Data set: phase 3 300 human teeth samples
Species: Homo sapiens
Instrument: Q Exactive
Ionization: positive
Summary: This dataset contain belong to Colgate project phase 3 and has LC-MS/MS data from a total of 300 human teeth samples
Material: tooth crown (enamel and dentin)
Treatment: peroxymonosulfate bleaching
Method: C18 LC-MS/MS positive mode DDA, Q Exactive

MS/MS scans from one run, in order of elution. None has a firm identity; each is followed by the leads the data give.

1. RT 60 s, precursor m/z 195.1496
[179.1179,100] (C10H15N2O+ (CH4 lost))
[151.0867,93] (C8H11N2O+ (C3H8 lost))
[70.0655,75] (C4H8N+)
[137.0713,56] (C7H9N2O+ (C4H10 lost))
[179.0818,49]
[94.0288,36] (C5H4NO+)
[125.0710,30] (C6H9N2O+ (C5H10 lost))
[100.1123,24] (C6H14N+ (C5H5NO lost))
[178.1428,24]
[134.0966,24] (C9H12N+ (C2H7NO lost))
[137.1078,22] (C8H13N2+ (C3H6O lost))
[138.0914,19] (C8H12NO+ (C3H7N lost))
[127.0866,18] (C6H11N2O+ (C5H8 lost))
[180.1021,17]
[138.0556,16]
[165.0659,14]
[82.0652,14] (C5H8N+)
[165.1029,12] (C9H13N2O+ (C2H6 lost))
[152.0713,12]
[98.0602,11] (C5H8NO+ (C6H11N lost))
[152.1078,11] (C9H14NO+ (C2H5N lost))
[139.0760,11]
[58.0657,11] (C3H8N+)
[137.0973,11] (C9H13O+ (C2H6N2 lost))
[155.1180,11] (C8H15N2O+ (C3H4 lost))
[80.0496,11] (C5H6N+)
[166.0864,11]
[137.0612,10]
What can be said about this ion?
Ion formula probably C11H19N2O+.

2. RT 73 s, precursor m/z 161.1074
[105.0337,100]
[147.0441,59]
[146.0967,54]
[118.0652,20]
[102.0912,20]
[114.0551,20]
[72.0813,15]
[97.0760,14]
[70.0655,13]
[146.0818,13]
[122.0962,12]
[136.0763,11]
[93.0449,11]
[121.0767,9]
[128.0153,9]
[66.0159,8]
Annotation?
Ion formula probably C10H13N2+. A better scan would help confirm this. Some main peaks are unassigned, so the spectrum may be mixed.

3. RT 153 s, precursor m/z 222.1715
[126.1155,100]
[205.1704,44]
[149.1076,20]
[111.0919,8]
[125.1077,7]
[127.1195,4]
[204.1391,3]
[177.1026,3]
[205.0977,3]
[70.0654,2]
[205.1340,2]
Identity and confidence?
Fragments with one fitting formula: 149.1076 C9H13N2+, 125.1077 C7H13N2+, 111.0919 C6H11N2+. No formula scored well. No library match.

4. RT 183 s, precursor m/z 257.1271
[257.1288,100] (C15H17N2O2+ precursor)
[179.0820,60] (C9H11N2O2+ (C6H6 lost))
[101.0602,15] (C5H9O2+)
[123.0812,14] (C8H11O+)
[137.0965,12] (C9H13O+)
[97.0648,8] (C6H9O+)
[181.0862,7]
[161.0711,7] (C9H9N2O+ (C6H8O lost))
[193.1229,7]
[183.1021,7]
[139.0757,6] (C8H11O2+)
[85.0287,6] (C4H5O2+)
[113.0597,6] (C6H9O2+)
[111.0440,5] (C6H7O2+)
[179.1063,5] (C11H15O2+ (C4H2N2 lost))
[197.1295,5]
[95.0857,5] (C7H11+)
[109.0650,5] (C7H9O+)
[59.0496,4] (C3H7O+)
[121.1014,4] (C9H13+)
[111.0807,4] (C7H11O+)
[58.0657,4] (C3H8N+)
[239.1540,4]
[98.0601,4] (C5H8NO+)
[153.0908,3] (C9H13O2+)
[99.0439,3] (C5H7O2+)
[135.0806,3] (C9H11O+)
[229.1548,3]
What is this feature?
Ion formula probably C15H17N2O2+.

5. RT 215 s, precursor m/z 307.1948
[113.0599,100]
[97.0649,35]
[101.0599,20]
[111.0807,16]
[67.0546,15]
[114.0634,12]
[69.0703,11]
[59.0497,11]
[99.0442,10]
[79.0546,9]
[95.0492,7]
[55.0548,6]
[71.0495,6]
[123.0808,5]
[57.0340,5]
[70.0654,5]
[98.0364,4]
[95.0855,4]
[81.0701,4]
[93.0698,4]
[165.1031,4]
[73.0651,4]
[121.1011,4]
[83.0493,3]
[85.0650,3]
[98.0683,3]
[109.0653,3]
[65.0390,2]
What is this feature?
Fragments with one fitting formula: 101.0599 C5H9O2+, 99.0442 C5H7O2+, 97.0649 C6H9O+, 95.0492 C6H7O+, 79.0546 C6H7+, 71.0495 C4H7O+, 69.0703 C5H9+, 67.0546 C5H7+, 59.0497 C3H7O+, 55.0548 C4H7+. Candidate ion formulas, none certain: C15H31O4S+ 0.17. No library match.

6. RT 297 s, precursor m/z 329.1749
[177.0914,100] (C11H13O2+)
[179.0707,58] (C10H11O3+)
[329.1743,18] (C20H25O4+ precursor)
[269.1169,15] (C17H17O3+ (C3H8O lost))
[287.1280,13] (C17H19O4+ (C3H6 lost))
[251.1073,9] (C17H15O2+ (C3H10O2 lost))
[178.0946,6]
[123.0806,6] (C8H11O+)
[135.0440,5] (C8H7O2+)
[98.9841,5]
[259.1329,4] (C16H19O3+ (C4H6O lost))
[163.0756,4] (C10H11O2+)
[74.0968,4]
[241.1232,4] (C16H17O2+ (C4H8O2 lost))
[223.1116,4]
[107.9674,4]
[137.0236,3]
[245.0791,3]
[145.1486,3]
[109.1014,3]
[216.8357,3]
[102.0496,3]
[101.0594,2]
[214.0661,2]
[133.1171,2]
[52.9590,2]
[53.0522,2]
What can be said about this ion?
C20H25O4+; most likely C20H24O4 as [M+H]+. No structure assigned.

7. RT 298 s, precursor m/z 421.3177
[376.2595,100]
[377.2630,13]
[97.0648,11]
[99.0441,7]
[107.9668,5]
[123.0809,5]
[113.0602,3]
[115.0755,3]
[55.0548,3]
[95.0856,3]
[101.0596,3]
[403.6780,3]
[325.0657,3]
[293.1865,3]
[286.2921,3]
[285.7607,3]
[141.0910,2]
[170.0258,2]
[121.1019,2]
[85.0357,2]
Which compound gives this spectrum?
Neutral losses: C2H7N to 376.2595. Fragments with one fitting formula: 99.0441 C5H7O2+, 97.0648 C6H9O+. Candidate ion formulas, none certain: C23H41N4O3+ 0.41. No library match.

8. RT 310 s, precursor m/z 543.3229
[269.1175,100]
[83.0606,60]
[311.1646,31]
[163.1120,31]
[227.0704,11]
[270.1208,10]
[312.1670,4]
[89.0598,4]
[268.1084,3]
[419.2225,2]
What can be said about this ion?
Fragments with one fitting formula: 163.1120 C11H15O+, 83.0606 C4H7N2+. No formula scored well. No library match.

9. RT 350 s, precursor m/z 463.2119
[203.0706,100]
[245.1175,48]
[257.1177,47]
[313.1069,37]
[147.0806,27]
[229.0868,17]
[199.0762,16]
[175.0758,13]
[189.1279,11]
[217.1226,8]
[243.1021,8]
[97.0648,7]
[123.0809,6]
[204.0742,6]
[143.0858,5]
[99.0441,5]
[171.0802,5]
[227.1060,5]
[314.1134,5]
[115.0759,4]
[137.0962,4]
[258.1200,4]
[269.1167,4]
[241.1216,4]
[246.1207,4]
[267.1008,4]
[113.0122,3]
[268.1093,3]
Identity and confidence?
Candidate ion formulas, none certain: C28H31O6+ 0.81. Under C28H31O6+: fragments: 313.1069 C18H17O5+, 257.1177 C16H17O3+, 245.1175 C15H17O3+, 243.1021 C15H15O3+, 229.0868 C14H13O3+, 217.1226 C14H17O2+, 203.0706 C12H11O3+, 199.0762 C13H11O2+, 189.1279 C13H17O+, 175.0758 C11H11O2+, 171.0802 C12H11O+, 147.0806 C10H11O+, 143.0858 C11H11+, 137.0962 C9H13O+, 123.0809 C8H11O+, 115.0759 C6H11O2+, 99.0441 C5H7O2+, 97.0648 C6H9O+. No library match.

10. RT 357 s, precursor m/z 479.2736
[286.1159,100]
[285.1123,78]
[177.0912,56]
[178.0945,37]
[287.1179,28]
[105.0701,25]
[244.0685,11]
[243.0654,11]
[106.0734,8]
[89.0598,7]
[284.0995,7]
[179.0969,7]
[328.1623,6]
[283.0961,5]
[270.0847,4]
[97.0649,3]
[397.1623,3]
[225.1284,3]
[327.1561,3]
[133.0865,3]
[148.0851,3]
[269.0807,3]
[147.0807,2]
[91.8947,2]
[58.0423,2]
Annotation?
Fragments with one fitting formula: 105.0701 C8H9+, 89.0598 C4H9O2+. No formula scored well. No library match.

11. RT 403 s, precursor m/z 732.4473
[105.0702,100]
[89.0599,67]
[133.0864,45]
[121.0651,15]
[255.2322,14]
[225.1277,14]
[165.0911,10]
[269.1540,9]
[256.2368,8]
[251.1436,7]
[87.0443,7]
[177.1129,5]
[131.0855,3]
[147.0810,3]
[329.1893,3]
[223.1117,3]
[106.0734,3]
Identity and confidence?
Fragments with one fitting formula: 133.0864 C6H13O3+, 121.0651 C8H9O+, 105.0702 C8H9+, 89.0599 C4H9O2+, 87.0443 C4H7O2+. No formula scored well. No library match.
